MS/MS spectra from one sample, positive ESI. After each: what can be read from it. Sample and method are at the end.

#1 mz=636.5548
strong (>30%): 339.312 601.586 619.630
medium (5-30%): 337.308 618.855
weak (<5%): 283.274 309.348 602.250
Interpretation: Likely inorganic or metal-containing ion. Estimated probability 0.80. RT 1358 s.

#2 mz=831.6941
strong (>30%): 184.073 [C5H15NO4P+]
weak (<5%): 125.000 185.077
Interpretation: C47H96N2O7P+; most likely C47H95N2O7P as [M+H]+. No structure assigned. Estimated probability 0.85. RT 1353 s.

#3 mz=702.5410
strong (>30%): 364.300 [C26H38N+]
medium (5-30%): 339.372 390.306 684.646
weak (<5%): 313.360 364.929 392.342
Interpretation: Tentative composition C39H77NO7P+. A better scan would help confirm this. Estimated probability 0.70. RT 1309 s.

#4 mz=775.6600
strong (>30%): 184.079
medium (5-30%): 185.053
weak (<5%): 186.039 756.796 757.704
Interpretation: Tentative composition C44H90N2O6P+. The selected precursor is its M+2 isotope peak. RT 1371 s.

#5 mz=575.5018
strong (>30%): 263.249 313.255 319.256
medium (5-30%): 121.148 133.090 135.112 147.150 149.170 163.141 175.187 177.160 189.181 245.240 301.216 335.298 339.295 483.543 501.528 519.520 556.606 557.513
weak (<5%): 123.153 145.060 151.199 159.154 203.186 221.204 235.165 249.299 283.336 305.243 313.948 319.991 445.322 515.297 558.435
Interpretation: Tentative composition C37H67O4+. A better scan would help confirm this. RT 1349 s.

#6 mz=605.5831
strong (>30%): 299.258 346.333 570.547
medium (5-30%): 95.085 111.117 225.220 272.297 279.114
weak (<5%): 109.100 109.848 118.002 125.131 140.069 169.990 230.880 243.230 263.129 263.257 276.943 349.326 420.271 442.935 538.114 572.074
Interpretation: Mass differences fit H2O + NH3 to 570.547. Fragments with one fitting formula: 111.117 C8H15+, 95.085 C7H11+. RT 1362 s.

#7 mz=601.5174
strong (>30%): 601.518 [precursor]
medium (5-30%): 95.085 [C7H11+] 97.101 [C7H13+] 107.085 [C8H11+] 109.101 [C8H13+] 121.101 [C9H13+] 123.117 [C9H15+] 135.117 [C10H15+] 137.132 [C10H17+] 149.132 [C11H17+] 263.237 [C18H31O+] 265.252 [C18H33O+] 527.482 [C36H63O2+ loss of C3H6O2] 545.493 [C36H65O3+ loss of C3H4O]
weak (<5%): 91.054 [C7H7+] 93.070 [C7H9+] 105.070 [C8H9+] 111.080 [C7H11O+] 111.117 [C8H15+] 119.085 [C9H11+] 133.101 [C10H13+] 139.112 [C9H15O+] 147.117 [C11H15+] 151.148 [C11H19+] 153.127 [C10H17O+] 161.132 [C12H17+] 163.148 [C12H19+] 165.164 [C12H21+] 175.148 [C13H19+] 177.164 [C13H21+] 189.164 [C14H21+] 245.226 [C18H29+] 247.242 [C18H31+] 339.289 [C21H39O3+] 509.471 [C36H61O+ loss of C3H8O3] 583.510 [C39H67O3+ loss of H2O]
Interpretation: Tentative composition C39H69O4+. Estimated probability 0.85. RT 1350 s.

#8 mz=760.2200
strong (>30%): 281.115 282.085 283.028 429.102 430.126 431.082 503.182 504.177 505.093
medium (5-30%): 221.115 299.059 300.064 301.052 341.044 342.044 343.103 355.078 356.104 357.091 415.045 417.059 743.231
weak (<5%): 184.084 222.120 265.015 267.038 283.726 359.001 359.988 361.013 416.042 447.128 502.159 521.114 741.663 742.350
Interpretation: Likely siloxane background ion. A better scan would help confirm this. Estimated probability 0.93. RT 1365 s.

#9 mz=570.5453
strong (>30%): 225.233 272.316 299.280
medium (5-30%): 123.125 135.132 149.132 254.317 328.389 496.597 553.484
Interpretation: Tentative composition C35H72NO4+. A better scan would help confirm this. RT 1365 s.

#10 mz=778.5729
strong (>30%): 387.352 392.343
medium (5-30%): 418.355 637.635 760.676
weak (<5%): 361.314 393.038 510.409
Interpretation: Tentative composition C45H81NO7P+. Class: Glycerophospholipids. A better scan would help confirm this. Estimated probability 0.80. RT 1319 s.

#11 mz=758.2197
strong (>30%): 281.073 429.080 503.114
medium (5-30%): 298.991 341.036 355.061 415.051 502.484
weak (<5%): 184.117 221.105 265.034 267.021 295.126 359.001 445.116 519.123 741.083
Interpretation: Likely siloxane background ion. A better scan would help confirm this. Estimated probability 0.93. RT 1364 s.

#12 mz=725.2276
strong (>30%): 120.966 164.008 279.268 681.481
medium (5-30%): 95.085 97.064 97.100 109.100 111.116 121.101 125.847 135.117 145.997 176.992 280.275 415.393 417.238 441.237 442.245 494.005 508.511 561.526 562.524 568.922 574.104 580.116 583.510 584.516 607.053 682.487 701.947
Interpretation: Tentative composition C33H41O18+. A better scan would help confirm this. Some main peaks are unassigned, so the spectrum may be mixed. RT 1305 s.

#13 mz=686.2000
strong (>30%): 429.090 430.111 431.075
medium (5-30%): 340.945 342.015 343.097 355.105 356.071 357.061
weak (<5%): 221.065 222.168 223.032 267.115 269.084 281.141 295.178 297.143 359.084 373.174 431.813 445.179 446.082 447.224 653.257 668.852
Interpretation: Likely siloxane background ion. A better scan would help confirm this. Estimated probability 0.93. RT 1311 s.

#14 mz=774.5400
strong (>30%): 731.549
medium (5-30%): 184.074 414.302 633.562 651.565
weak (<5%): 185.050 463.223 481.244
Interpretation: Tentative composition C43H78NNaO7P+. A better scan would help confirm this. Some main peaks are unassigned, so the spectrum may be mixed. RT 1316 s.

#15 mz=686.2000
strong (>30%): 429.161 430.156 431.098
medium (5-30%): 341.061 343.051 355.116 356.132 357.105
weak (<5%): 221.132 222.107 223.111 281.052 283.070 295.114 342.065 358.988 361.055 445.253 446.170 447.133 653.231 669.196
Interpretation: Likely siloxane background ion. A better scan would help confirm this. Estimated probability 0.93. RT 1303 s.

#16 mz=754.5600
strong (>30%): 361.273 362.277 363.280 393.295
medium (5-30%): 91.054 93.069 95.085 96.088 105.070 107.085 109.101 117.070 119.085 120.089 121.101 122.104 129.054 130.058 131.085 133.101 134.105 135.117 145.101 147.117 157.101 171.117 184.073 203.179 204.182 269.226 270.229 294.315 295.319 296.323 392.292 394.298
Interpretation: Fragments with one fitting formula: 171.117 C13H15+, 157.101 C12H13+, 147.117 C11H15+, 145.101 C11H13+, 135.117 C10H15+, 133.101 C10H13+, 131.085 C10H11+, 129.054 C6H9O3+, 121.101 C9H13+, 119.085 C9H11+, 117.070 C9H9+, 109.101 C8H13+, 107.085 C8H11+, 105.070 C8H9+, 95.085 C7H11+, 93.069 C7H9+, 91.054 C7H7+. RT 1315 s.

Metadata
Instrument: LTQ Velos ETD
Sample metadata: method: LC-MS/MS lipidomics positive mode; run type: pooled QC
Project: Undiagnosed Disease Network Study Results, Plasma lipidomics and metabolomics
